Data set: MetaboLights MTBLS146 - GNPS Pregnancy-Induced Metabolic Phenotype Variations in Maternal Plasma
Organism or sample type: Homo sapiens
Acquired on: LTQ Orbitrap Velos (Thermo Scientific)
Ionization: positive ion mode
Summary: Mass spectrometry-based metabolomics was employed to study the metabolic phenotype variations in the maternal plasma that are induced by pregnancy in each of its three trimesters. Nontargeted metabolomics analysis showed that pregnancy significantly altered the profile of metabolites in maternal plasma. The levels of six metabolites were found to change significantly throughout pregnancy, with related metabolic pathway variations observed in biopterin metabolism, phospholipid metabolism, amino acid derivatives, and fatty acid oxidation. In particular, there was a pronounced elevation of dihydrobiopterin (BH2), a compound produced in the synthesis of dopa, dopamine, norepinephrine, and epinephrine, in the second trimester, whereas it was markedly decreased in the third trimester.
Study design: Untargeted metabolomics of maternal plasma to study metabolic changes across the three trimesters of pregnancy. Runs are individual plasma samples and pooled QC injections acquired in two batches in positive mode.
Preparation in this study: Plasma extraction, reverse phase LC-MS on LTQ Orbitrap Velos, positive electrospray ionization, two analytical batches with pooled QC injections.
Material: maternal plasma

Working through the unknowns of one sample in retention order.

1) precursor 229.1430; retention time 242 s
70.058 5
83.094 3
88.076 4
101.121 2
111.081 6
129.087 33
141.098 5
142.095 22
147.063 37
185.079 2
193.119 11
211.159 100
Ion formula probably C12H21O4+. A better scan would help confirm this. Some main peaks are unassigned, so the spectrum may be mixed.

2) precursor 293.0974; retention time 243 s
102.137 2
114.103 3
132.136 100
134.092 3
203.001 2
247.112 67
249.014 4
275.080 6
Ion formula probably C10H17N2O8+. This ion alone may not settle the call. Some main peaks are unassigned, so the spectrum may be mixed.

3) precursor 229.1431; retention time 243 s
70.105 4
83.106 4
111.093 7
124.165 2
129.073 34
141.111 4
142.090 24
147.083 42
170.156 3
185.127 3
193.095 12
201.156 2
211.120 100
The ion is C12H21O4+. A better scan would help confirm this. Some main peaks are unassigned, so the spectrum may be mixed.

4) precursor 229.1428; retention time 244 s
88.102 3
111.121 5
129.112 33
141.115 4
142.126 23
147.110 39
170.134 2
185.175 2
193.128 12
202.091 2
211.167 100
Ion formula probably C12H21O4+. A better scan would help confirm this. Some main peaks are unassigned, so the spectrum may be mixed.

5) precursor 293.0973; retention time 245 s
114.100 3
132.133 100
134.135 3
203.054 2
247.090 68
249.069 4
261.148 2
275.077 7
Ion formula probably C10H17N2O8+. This ion alone may not settle the call. Some main peaks are unassigned, so the spectrum may be mixed.

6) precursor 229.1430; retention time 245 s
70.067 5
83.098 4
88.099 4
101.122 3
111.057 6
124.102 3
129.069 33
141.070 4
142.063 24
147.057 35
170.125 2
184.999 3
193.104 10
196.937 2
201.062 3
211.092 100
Ion formula probably C12H21O4+. A better scan would help confirm this. Some main peaks are unassigned, so the spectrum may be mixed.

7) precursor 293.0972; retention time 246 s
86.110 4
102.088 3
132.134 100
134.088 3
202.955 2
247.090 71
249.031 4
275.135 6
Ion formula probably C10H17N2O8+. This ion alone may not settle the call. Some main peaks are unassigned, so the spectrum may be mixed.

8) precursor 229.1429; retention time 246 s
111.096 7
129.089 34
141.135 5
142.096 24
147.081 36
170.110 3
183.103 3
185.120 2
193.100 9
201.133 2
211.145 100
Ion formula probably C12H21O4+. A better scan would help confirm this. Some main peaks are unassigned, so the spectrum may be mixed.

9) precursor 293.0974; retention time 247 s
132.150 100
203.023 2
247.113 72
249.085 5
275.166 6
Ion formula probably C10H17N2O8+. This ion alone may not settle the call. Some main peaks are unassigned, so the spectrum may be mixed.

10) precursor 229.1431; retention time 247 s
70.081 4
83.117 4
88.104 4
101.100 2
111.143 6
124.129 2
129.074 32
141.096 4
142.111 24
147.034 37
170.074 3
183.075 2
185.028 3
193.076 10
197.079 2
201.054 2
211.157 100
Ion formula probably C12H21O4+. A better scan would help confirm this. Some main peaks are unassigned, so the spectrum may be mixed.

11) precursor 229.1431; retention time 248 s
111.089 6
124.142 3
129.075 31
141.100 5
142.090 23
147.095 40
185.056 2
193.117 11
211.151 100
The ion is C12H21O4+. A better scan would help confirm this. Some main peaks are unassigned, so the spectrum may be mixed.

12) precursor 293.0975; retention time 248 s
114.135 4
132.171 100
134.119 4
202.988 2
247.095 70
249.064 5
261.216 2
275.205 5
Ion formula probably C10H17N2O8+. This ion alone may not settle the call. Some main peaks are unassigned, so the spectrum may be mixed.

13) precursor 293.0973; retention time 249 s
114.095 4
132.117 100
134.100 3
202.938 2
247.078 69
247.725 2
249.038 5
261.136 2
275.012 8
Ion formula probably C10H17N2O8+. This ion alone may not settle the call. Some main peaks are unassigned, so the spectrum may be mixed.

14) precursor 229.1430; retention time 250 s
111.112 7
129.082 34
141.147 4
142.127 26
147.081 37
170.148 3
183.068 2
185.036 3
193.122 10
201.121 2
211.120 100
Ion formula probably C12H21O4+. A better scan would help confirm this. Some main peaks are unassigned, so the spectrum may be mixed.

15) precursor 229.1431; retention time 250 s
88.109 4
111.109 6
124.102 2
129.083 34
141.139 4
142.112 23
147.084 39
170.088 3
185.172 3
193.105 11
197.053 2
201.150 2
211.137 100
Ion formula probably C12H21O4+. Some main peaks are unassigned, so the spectrum may be mixed.

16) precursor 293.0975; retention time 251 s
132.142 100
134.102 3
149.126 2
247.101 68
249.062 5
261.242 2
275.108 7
Ion formula probably C10H17N2O8+. This ion alone may not settle the call. Some main peaks are unassigned, so the spectrum may be mixed.
